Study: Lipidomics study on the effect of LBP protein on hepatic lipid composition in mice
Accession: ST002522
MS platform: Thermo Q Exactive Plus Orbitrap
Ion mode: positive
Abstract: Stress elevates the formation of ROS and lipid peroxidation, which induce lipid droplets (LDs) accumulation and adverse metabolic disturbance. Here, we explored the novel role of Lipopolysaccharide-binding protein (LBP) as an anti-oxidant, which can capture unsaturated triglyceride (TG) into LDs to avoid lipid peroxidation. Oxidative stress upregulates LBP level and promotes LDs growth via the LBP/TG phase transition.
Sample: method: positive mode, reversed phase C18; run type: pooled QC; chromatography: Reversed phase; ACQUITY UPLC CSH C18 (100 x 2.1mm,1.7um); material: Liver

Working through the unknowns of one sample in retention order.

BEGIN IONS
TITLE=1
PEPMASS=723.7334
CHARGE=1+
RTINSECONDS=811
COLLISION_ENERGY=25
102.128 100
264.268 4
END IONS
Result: Ranked ion formulas (unconfirmed): C46H95N2O3+ (76% of fragment height). The first would be C46H94N2O3 as [M+H]+. Small ions: 102.128 C6H16N+.

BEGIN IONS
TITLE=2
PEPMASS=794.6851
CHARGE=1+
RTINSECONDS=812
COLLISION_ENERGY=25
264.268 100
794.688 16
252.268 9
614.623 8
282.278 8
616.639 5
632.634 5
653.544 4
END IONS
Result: The ion is C48H92NO7+.

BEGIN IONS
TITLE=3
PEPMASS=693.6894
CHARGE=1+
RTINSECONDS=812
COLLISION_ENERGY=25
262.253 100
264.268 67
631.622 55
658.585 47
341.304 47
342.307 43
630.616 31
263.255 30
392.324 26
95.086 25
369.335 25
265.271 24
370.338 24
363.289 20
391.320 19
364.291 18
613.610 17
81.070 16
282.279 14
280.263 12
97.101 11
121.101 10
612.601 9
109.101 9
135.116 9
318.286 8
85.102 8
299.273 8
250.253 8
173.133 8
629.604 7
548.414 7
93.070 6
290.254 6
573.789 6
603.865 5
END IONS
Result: Small ions: 173.133 C13H17+, 121.101 C9H13+, 109.101 C8H13+, 97.101 C7H13+, 95.086 C7H11+, 93.070 C7H9+, 85.102 C6H13+, 81.070 C6H9+.

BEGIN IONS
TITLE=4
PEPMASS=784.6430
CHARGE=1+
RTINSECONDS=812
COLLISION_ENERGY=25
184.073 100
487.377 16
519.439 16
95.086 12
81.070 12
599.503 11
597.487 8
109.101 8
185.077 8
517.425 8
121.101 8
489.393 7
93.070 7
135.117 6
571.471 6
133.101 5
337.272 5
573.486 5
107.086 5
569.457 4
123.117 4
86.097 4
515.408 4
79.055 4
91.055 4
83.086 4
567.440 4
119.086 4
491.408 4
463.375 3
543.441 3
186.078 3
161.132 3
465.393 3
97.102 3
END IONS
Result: Small ions: 135.117 C10H15+, 133.101 C10H13+, 121.101 C9H13+, 109.101 C8H13+, 95.086 C7H11+, 93.070 C7H9+, 81.070 C6H9+.

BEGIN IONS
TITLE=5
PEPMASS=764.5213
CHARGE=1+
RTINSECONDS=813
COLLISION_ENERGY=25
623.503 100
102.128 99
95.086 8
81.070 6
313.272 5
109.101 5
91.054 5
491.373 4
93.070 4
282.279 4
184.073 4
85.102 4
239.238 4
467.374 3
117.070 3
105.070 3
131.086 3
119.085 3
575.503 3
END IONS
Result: The ion is C43H75NO8P+. The spectrum may be mixed.

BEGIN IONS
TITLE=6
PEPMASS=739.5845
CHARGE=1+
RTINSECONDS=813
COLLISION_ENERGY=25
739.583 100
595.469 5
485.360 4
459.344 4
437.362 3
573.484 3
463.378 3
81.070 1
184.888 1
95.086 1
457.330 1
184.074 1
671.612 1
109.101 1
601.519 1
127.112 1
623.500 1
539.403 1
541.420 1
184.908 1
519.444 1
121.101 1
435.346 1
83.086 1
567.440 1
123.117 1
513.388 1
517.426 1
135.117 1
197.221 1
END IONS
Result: Ion formula probably C45H80NaO6+.
Assigned peaks: m/z 739.583 C45H80NaO6+ precursor; m/z 623.500 C39H68NaO4+; m/z 595.469 C37H64NaO4+; m/z 573.484 C35H66NaO4+; m/z 567.440 C35H60NaO4+; m/z 519.444 C33H59O4+; m/z 485.360 C29H50NaO4+; m/z 459.344 C27H48NaO4+; m/z 457.330 C27H46NaO4+; m/z 184.074 C9H12O4+•; m/z 135.117 C10H15+; m/z 127.112 C8H15O+; m/z 123.117 C9H15+; m/z 121.101 C9H13+; m/z 109.101 C8H13+; m/z 95.086 C7H11+; m/z 83.086 C6H11+; m/z 81.070 C6H9+

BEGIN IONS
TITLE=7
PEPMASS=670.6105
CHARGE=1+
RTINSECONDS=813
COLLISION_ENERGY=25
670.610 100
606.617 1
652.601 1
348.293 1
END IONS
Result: The ion is C42H81NNaO3+. Another ion of the same compound would help confirm this.

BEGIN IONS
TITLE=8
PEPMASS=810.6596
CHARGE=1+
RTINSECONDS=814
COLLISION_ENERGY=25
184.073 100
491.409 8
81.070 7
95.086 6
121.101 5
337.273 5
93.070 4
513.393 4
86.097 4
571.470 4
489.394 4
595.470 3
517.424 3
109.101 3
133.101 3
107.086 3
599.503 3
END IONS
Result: Small ions: 121.101 C9H13+, 95.086 C7H11+, 81.070 C6H9+.

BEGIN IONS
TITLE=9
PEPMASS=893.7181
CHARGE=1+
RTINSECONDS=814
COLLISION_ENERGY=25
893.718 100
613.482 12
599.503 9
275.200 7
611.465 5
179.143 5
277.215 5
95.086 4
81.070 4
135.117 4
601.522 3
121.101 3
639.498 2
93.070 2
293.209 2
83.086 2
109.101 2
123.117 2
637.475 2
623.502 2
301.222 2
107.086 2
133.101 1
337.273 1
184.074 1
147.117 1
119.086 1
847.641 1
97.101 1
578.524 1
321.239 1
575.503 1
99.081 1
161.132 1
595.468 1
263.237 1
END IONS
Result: Ion formula probably C55H98NaO7+.
Assigned peaks: m/z 893.718 C55H98NaO7+ precursor; m/z 623.502 C39H68NaO4+; m/z 611.465 C37H64NaO5+; m/z 601.522 C39H69O4+; m/z 595.468 C37H64NaO4+; m/z 337.273 C19H38NaO3+; m/z 321.239 C18H34NaO3+; m/z 293.209 C16H30NaO3+; m/z 277.215 C16H30NaO2+; m/z 275.200 C18H27O2+; m/z 263.237 C18H31O+; m/z 184.074 C9H12O4+•; m/z 179.143 C12H19O+; m/z 161.132 C12H17+; m/z 147.117 C11H15+; m/z 135.117 C10H15+; m/z 133.101 C10H13+; m/z 123.117 C9H15+; m/z 121.101 C9H13+; m/z 119.086 C9H11+; m/z 109.101 C8H13+; m/z 107.086 C8H11+; m/z 99.081 C6H11O+; m/z 97.101 C7H13+; m/z 95.086 C7H11+; m/z 93.070 C7H9+; m/z 83.086 C6H11+; m/z 81.070 C6H9+

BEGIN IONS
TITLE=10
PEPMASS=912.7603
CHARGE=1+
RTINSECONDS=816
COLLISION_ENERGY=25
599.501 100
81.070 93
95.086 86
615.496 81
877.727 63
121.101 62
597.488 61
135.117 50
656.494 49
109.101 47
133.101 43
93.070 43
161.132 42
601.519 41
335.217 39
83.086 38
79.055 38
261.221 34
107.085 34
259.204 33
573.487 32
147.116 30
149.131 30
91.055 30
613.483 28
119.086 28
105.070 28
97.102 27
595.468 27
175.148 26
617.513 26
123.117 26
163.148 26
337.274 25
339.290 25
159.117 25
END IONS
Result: The ion is C57H102NO7+. Class: Glycerolipids.
Assigned peaks: m/z 877.727 C57H97O6+ (loss of H2O + NH3); m/z 617.513 C39H69O5+; m/z 613.483 C39H65O5+; m/z 601.519 C39H69O4+; m/z 597.488 C39H65O4+; m/z 573.487 C37H65O4+; m/z 339.290 C21H39O3+; m/z 337.274 C21H37O3+; m/z 261.221 C18H29O+; m/z 175.148 C13H19+; m/z 163.148 C12H19+; m/z 159.117 C12H15+; m/z 135.117 C10H15+; m/z 133.101 C10H13+; m/z 123.117 C9H15+; m/z 121.101 C9H13+; m/z 119.086 C9H11+; m/z 109.101 C8H13+; m/z 107.085 C8H11+; m/z 105.070 C8H9+; m/z 97.102 C7H13+; m/z 95.086 C7H11+; m/z 93.070 C7H9+; m/z 91.055 C7H7+; m/z 83.086 C6H11+; m/z 81.070 C6H9+; m/z 79.055 C6H7+

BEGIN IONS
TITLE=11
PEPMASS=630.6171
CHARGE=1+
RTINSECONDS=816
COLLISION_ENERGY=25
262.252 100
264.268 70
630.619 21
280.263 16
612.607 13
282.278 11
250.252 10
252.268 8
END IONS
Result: The ion is C42H80NO2+. Another ion of the same compound would help confirm this.

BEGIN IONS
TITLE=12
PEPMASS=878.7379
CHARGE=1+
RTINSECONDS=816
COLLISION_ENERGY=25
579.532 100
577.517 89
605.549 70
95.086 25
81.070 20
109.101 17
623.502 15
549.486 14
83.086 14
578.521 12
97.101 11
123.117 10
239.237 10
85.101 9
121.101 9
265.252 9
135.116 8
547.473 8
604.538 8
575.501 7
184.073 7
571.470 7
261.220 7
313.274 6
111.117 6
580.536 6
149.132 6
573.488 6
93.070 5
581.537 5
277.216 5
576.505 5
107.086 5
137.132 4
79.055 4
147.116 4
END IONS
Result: Small ions: 149.132 C11H17+, 123.117 C9H15+, 121.101 C9H13+, 111.117 C8H15+, 109.101 C8H13+, 97.101 C7H13+, 95.086 C7H11+, 93.070 C7H9+, 85.101 C6H13+, 83.086 C6H11+, 81.070 C6H9+. The spectrum may be mixed.

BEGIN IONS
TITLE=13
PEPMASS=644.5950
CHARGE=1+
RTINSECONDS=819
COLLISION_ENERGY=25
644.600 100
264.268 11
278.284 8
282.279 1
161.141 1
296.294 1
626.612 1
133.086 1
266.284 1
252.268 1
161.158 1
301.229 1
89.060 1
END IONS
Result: Tentatively the lipid Cer 40:1;O2 (C40H79NO3, [M+Na]+). This scan alone may not settle the call.
Assigned peaks: m/z 644.600 C40H79NNaO3+ precursor; m/z 282.279 C18H36NO+; m/z 266.284 C18H36N+; m/z 264.268 C18H34N+

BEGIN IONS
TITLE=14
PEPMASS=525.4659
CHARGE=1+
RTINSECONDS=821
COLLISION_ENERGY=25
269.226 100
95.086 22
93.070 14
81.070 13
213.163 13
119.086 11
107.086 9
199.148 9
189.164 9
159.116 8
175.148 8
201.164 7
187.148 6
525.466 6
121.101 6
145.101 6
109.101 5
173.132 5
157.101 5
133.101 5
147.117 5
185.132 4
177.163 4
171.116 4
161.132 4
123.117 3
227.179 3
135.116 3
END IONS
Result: The ion is C36H61O2+.

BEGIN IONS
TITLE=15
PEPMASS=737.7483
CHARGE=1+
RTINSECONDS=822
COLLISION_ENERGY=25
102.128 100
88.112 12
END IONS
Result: Ranked ion formulas (unconfirmed): C47H97N2O3+ (78% of fragment height). The first would be C47H96N2O3 as [M+H]+. Under C47H97N2O3+: peaks explained: 102.128 C6H16N+, 88.112 C5H14N+.

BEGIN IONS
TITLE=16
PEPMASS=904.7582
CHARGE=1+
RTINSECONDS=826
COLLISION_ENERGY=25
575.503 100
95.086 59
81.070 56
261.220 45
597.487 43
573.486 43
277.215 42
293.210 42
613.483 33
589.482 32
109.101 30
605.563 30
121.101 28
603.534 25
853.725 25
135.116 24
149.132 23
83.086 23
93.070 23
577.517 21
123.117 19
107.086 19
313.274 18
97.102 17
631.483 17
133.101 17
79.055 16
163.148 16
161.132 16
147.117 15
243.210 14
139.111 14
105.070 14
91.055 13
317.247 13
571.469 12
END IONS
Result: Ion formula probably C55H102NO8+.
Assigned peaks: m/z 631.483 C38H65NO6+•; m/z 603.534 C39H71O4+; m/z 589.482 C37H65O5+; m/z 575.503 C37H67O4+; m/z 313.274 C19H37O3+; m/z 163.148 C12H19+; m/z 161.132 C12H17+; m/z 149.132 C11H17+; m/z 147.117 C11H15+; m/z 139.111 C9H15O+; m/z 135.116 C10H15+; m/z 133.101 C10H13+; m/z 123.117 C9H15+; m/z 121.101 C9H13+; m/z 109.101 C8H13+; m/z 107.086 C8H11+; m/z 105.070 C8H9+; m/z 97.102 C7H13+; m/z 95.086 C7H11+; m/z 93.070 C7H9+; m/z 91.055 C7H7+; m/z 83.086 C6H11+; m/z 81.070 C6H9+; m/z 79.055 C6H7+
